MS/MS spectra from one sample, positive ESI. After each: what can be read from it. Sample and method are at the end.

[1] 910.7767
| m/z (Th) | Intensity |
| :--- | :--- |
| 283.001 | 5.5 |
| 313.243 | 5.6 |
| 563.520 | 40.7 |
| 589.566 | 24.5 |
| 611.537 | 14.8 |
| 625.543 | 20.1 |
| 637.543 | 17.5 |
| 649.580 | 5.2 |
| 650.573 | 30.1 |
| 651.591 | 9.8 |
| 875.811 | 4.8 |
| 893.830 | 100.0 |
Ion formula probably C58H104NO6+. Elutes at 4000 s.

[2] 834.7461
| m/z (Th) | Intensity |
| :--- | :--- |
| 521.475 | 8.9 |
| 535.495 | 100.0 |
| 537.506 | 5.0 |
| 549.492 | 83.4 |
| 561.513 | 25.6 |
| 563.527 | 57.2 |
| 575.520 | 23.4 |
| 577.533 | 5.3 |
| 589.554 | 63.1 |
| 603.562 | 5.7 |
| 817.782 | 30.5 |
Ion formula probably C52H100NO6+. Elutes at 4003 s.

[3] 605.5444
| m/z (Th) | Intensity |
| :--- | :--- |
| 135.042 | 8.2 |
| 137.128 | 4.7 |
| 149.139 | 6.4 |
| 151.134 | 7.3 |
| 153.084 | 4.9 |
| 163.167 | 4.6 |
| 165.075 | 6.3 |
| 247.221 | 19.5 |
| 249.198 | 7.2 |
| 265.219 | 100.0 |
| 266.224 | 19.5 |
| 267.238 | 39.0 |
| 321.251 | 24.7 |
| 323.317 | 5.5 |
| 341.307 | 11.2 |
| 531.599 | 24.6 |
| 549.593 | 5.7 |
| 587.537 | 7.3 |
Composition C39H73O4+; not identified further. A better scan would help confirm this. Elutes at 4006 s.

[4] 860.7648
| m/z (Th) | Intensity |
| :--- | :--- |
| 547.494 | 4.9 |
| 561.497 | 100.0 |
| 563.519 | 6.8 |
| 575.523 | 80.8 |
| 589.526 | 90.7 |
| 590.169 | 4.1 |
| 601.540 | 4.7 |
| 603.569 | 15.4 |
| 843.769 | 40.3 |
Ion formula probably C54H102NO6+. A better scan would help confirm this. Elutes at 4007 s.

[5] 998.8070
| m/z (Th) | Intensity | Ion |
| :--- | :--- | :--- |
| 341.273 | 5.7 |  |
| 651.544 | 19.2 | C47H71O+ |
| 653.581 | 100.0 | C44H77O3+ |
| 655.476 | 6.2 |  |
| 697.560 | 15.0 | C44H75NO5+• |
| 981.808 | 41.5 | C65H107NO5+• |
Composition C65H108NO6+; not identified further. A better scan would help confirm this. Elutes at 4012 s.

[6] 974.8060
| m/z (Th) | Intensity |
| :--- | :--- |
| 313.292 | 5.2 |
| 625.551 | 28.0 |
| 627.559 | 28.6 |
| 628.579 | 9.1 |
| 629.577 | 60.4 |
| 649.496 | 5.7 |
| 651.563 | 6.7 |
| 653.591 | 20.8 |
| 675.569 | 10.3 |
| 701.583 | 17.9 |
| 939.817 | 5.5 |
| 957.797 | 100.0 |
Ion formula probably C63H108NO6+. A better scan would help confirm this. Elutes at 4014 s.

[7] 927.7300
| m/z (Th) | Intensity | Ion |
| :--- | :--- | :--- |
| 351.211 | 14.2 | C18H32NaO5+ |
| 577.550 | 10.7 |  |
| 599.533 | 100.0 | C38H72NaO3+ |
| 643.517 | 5.0 |  |
| 645.504 | 75.4 |  |
| 646.312 | 4.1 |  |
| 649.548 | 4.5 |  |
| 671.536 | 83.8 | C46H71O3+ |
| 910.795 | 16.8 |  |
Ion formula probably C59H100NaO6+. Elutes at 4016 s.

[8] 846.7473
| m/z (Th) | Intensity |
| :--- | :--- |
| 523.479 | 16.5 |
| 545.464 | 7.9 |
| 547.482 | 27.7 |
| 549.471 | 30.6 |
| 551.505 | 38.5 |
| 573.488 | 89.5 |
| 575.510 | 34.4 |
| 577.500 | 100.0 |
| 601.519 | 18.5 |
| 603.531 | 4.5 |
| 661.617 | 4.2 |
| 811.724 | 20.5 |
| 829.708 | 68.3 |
Composition C53H100NO6+; not identified further. Elutes at 4019 s.

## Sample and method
Species: Homo sapiens
Instrument: LTQ Orbitrap Velos
Preparation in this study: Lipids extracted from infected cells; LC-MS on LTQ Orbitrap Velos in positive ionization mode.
This injection: material: cells; strain: 2B4; time: 0 h post-infection; treatment: icSARS-CoV delta ORF6 mutant infection; dose: MOI 5; method: lipidomics, positive ionization, LTQ Orbitrap Velos
Project: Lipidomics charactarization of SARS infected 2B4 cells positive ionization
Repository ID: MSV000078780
